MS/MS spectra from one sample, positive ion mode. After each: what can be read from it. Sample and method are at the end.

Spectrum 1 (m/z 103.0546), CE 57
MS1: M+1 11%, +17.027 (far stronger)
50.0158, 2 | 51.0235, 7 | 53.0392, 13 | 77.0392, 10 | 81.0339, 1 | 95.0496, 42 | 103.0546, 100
Composition C8H7+; not identified further. Elutes at 2.3 min.

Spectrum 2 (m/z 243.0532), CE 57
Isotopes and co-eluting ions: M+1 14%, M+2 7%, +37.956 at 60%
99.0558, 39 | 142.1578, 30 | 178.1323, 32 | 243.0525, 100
Composition C11H12KN2O2+; not identified further. This ion alone may not settle the call. Elutes at 2.3 min.

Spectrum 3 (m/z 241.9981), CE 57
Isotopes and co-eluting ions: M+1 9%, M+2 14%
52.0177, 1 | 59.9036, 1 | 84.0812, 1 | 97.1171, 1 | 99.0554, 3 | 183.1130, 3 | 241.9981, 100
No confident formula. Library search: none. Elutes at 2.3 min.

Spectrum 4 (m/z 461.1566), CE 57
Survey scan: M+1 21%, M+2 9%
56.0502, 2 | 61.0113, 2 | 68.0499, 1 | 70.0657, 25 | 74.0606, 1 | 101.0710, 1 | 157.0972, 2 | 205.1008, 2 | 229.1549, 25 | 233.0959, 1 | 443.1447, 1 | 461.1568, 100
Tentative formulas, best first: C23H29N2O4S2+ (87% of fragment height); C15H25N8O7S+ (87% of fragment height). Top candidate: [M+H]+ of C23H28N2O4S2. Under C23H29N2O4S2+: fragments: 229.1549 C11H21N2O3+, 205.1008 C8H17N2O2S+, 157.0972 C7H13N2O2+, 74.0606 C3H8NO+, 70.0657 C4H8N+, 61.0113 C2H5S+, 56.0502 C3H6N+. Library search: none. Elutes at 2.3 min.

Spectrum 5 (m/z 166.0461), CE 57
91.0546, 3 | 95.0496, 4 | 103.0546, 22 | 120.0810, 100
Low-mass fragments fit 103.0546 C8H7+. No confident formula. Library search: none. The spectrum may be mixed. Elutes at 2.3 min.

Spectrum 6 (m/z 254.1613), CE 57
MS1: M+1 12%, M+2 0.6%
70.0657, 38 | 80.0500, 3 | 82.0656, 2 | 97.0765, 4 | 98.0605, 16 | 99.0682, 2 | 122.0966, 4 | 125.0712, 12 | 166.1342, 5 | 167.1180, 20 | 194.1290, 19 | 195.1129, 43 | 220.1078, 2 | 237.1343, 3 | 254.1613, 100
[M+H]+ of C11H19N5O2; a weak lead is Verpacamide A, NC(N)=NCCCC1NC(=O)C2CCCN2C1=O or something close to it. Likely class: Carboxylic acids and derivatives. Elutes at 2.3 min.
Peak assignments: 70.0657: C4H8N+; 80.0500: C5H6N+; 97.0765: C5H9N2+; 98.0605: C5H8NO+; 122.0966: C8H12N+; 125.0712: C6H9N2O+; 166.1342: C9H16N3+ (loss of C2H4N2O2); 167.1180: C9H15N2O+ (loss of C2H5N3O); 194.1290: C10H16N3O+ (loss of CH4N2O); 195.1129: C10H15N2O2+ (loss of CH5N3); 254.1613: precursor
Possible structures for C11H19N5O2 [M+H]+ (probability): Verpacamide A, NC(N)=NCCCC1NC(=O)C2CCCN2C1=O, p=68%; something else, p=32%

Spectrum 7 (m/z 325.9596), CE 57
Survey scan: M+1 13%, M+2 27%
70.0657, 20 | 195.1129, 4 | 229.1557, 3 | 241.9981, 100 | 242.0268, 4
Low-mass fragments fit 70.0657 C4H8N+. Commonly read as 70.0657 (proline immonium), though other structures fit. Tentative formulas, best first: C6H11KNO8P2+ (58% of fragment height). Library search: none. Elutes at 2.3 min.

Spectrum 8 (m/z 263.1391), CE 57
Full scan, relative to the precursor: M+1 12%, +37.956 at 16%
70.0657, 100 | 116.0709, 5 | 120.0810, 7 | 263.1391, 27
[M+H]+ of C14H18N2O3; a weak lead is Prolylyphenylalanine, O=C(O)C(Cc1ccccc1)NC(=O)C1CCCN1 or something close to it. Likely class: Carboxylic acids and derivatives. Elutes at 2.3 min.
Peak assignments: 70.0657: C4H8N+; 116.0709: C5H10NO2+; 120.0810: C8H10N+; 263.1391: precursor
Possible structures for C14H18N2O3 [M+H]+ (probability): Prolylyphenylalanine, O=C(O)C(Cc1ccccc1)NC(=O)C1CCCN1, p=58%; something else, p=42%

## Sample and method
Instrument: Thermo Q Exactive HF hybrid Orbitrap
Medium: Brain Heart Infusion
Run type: medium control
Material: bacterial growth medium
Treatment: vehicle (DMSO)
Dose: 20 µM
This injection: sample source: bacterial growth media
Dataset: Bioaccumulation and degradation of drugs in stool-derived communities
